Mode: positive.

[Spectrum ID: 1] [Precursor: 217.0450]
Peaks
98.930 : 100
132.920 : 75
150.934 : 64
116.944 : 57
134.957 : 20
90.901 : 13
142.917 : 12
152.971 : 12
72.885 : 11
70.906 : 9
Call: Reads as inorganic or metal-containing ion. Retention 10 s.

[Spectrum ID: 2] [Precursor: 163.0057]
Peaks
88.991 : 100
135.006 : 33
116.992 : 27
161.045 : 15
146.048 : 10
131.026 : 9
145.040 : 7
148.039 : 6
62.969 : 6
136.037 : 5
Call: Reads as metal adduct ion. Retention 108 s.

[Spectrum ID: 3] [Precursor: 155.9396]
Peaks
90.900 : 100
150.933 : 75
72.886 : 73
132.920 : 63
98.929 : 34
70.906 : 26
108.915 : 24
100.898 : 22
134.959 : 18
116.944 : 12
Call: Reads as inorganic or metal-containing ion. Retention 3 s.

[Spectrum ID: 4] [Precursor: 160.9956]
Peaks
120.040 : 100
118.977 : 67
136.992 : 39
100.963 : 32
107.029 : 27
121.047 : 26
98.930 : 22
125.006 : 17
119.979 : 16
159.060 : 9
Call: Reads as inorganic or metal-containing ion. A better scan would help confirm this. Retention 21 s.

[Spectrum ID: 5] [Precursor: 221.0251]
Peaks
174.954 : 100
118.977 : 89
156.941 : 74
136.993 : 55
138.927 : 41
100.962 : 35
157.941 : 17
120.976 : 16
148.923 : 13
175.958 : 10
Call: Reads as inorganic or metal-containing ion. Retention 13 s.

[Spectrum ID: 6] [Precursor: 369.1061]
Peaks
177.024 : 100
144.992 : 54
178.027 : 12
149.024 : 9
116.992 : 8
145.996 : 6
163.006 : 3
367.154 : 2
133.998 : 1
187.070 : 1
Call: Tentative formulas, best first: C17H16F3N2O4+ (score 0.18, explains 96%). Retention 157 s.

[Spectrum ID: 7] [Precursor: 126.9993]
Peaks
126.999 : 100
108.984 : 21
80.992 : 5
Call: Reads as inorganic or metal-containing ion. A better scan would help confirm this. Retention 52 s.

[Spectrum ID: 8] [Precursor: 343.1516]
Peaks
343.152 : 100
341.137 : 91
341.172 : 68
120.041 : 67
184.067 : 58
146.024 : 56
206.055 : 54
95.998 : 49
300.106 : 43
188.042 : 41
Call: Unknown. Retention 189 s.

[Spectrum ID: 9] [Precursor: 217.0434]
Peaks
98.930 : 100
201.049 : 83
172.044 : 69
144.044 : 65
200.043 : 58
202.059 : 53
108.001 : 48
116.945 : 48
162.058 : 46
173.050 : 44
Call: Reads as inorganic or metal-containing ion. A better scan would help confirm this. Retention 129 s.

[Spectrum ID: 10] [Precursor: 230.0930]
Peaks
215.068 : 100 (C11H9N3O2+•)
230.094 : 63 (C12H12N3O2+ precursor)
122.019 : 32
200.044 : 31
134.022 : 11
216.071 : 11
228.076 : 9
188.041 : 8
172.044 : 7
132.041 : 7
Call: Best ion formula, uncertain: C12H12N3O2+. Retention 84 s.

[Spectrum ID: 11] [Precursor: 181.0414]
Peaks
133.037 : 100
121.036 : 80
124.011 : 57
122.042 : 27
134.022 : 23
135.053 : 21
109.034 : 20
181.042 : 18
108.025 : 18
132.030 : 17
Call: Precursor loses CH4S to 133.037. Retention 65 s.

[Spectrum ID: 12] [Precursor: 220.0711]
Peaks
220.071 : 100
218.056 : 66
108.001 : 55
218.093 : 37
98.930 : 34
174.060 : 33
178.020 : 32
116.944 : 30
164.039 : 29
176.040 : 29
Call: Likely formula C10H9N3O3 ([M+H]+, ion C10H10N3O3+). Some main peaks are unassigned, so the spectrum may be mixed. Retention 65 s.

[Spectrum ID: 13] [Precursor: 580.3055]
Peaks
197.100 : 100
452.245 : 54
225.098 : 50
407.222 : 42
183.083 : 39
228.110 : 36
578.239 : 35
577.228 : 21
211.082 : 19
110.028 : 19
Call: Tentative formulas, best first: C29H46N3O7S+ (score 0.14, explains 82%). Retention 187 s.

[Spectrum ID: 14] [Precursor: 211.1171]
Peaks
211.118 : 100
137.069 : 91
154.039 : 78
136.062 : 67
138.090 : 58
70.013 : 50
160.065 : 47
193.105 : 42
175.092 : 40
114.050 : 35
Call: Precursor loses H2O to 193.105. Retention 159 s.

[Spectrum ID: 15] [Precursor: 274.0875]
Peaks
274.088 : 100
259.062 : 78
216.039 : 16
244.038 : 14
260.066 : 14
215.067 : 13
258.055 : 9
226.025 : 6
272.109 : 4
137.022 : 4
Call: Tentative formulas, best first: C18H12NO2+ (score 0.47, explains 36%). Retention 37 s.

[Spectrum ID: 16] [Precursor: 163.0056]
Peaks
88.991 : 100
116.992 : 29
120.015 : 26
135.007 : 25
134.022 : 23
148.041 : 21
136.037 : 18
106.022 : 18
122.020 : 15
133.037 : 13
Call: Reads as metal adduct ion. Retention 78 s.

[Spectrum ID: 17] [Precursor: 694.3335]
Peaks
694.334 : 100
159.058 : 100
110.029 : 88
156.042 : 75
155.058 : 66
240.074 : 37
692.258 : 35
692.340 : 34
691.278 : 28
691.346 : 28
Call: Not annotated. Retention 179 s.

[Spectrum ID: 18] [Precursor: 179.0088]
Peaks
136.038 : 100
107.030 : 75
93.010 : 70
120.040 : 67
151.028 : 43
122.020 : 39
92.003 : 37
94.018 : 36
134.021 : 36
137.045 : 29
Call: Reads as inorganic or metal-containing ion. A better scan would help confirm this. Retention 24 s.

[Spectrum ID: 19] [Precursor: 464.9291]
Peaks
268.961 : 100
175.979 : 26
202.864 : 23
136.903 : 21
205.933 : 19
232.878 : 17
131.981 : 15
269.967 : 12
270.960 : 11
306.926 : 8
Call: Reads as inorganic or metal-containing ion. Retention 15 s.

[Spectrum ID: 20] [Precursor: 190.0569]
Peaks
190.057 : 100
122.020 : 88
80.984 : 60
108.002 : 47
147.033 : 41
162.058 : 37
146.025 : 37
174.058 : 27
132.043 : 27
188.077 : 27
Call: Not annotated. Retention 107 s.

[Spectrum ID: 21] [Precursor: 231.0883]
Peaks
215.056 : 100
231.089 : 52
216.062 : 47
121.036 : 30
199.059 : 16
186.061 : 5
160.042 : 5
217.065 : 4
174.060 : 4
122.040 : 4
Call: Tentative formulas, best first: C10H15O6+ (score 0.15, explains 37%). Retention 186 s.

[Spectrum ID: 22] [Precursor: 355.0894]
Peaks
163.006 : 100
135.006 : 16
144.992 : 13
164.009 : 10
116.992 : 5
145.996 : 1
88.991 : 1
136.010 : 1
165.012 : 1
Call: Tentative formulas, best first: C16H14F3N2O4+ (score 0.09, explains 96%). Retention 108 s.

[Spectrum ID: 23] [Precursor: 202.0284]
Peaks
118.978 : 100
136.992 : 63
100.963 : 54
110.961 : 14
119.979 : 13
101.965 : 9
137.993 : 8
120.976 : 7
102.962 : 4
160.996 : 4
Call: Reads as inorganic or metal-containing ion. Retention 12 s.

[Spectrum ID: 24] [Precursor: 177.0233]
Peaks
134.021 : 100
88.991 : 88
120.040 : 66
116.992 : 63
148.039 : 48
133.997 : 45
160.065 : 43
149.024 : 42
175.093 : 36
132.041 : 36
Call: Probably not a sample metabolite as such: calcium adduct ion, CaC5H12NOCl+. Retention 158 s.

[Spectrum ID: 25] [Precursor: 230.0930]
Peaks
215.068 : 100 (C11H9N3O2+•)
230.094 : 66 (C12H12N3O2+ precursor)
200.042 : 35
216.071 : 13
172.044 : 7
201.046 : 5
214.060 : 4 (C11H8N3O2+ (loss of CH4))
154.031 : 3
137.022 : 2
182.029 : 2
Call: Best ion formula, uncertain: C12H12N3O2+. Retention 48 s.

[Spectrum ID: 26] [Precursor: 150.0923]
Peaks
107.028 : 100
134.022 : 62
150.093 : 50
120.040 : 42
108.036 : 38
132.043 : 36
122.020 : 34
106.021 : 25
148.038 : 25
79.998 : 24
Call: Best ion formula, uncertain: C9H12NO+. A better scan would help confirm this. Some main peaks are unassigned, so the spectrum may be mixed. Retention 75 s.

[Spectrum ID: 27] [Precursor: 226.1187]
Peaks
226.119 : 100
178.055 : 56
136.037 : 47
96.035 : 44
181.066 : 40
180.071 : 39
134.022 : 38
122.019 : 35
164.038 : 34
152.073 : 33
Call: Best ion formula, uncertain: C10H16N3O3+. Some main peaks are unassigned, so the spectrum may be mixed. Retention 37 s.

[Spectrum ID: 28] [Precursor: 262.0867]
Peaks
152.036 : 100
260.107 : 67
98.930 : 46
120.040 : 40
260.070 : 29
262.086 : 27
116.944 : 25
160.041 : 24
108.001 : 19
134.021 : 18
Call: Not annotated. Retention 138 s.

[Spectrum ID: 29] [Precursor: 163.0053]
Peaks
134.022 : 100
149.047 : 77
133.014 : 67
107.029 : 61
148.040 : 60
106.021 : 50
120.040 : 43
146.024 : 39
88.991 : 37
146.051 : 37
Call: No annotation. Retention 167 s.

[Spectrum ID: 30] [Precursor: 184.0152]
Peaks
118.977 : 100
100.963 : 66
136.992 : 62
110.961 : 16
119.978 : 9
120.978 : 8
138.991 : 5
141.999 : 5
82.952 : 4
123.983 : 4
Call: Reads as inorganic or metal-containing ion. Retention 13 s.

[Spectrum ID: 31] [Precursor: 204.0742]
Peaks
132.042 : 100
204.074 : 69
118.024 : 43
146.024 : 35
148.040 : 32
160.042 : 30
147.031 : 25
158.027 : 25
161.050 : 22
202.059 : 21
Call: Probably not a sample metabolite as such: calcium adduct ion, CaC7H18NOS+. Retention 189 s.

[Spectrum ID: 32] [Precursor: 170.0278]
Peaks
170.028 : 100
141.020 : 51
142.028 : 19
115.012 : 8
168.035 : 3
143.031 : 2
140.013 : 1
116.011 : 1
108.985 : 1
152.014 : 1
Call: Probably not a sample metabolite as such: calcium adduct ion, CaC9H8N+. Retention 156 s.

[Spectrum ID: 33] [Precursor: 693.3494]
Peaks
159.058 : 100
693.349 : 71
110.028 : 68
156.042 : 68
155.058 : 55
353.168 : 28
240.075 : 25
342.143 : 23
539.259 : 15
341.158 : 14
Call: Not annotated. Retention 173 s.

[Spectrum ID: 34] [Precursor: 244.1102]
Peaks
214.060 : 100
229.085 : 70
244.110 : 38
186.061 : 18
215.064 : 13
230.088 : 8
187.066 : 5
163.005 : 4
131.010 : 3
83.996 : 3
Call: Tentative formulas, best first: C13H14N3O2+ (score 0.19, explains 43%). Retention 118 s.

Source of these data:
Species: Paenibacillus peoriae
MS platform: impact HD
Time: day 1
Extract: 50% methanol in water
Material: ground coffee culture extract
Title: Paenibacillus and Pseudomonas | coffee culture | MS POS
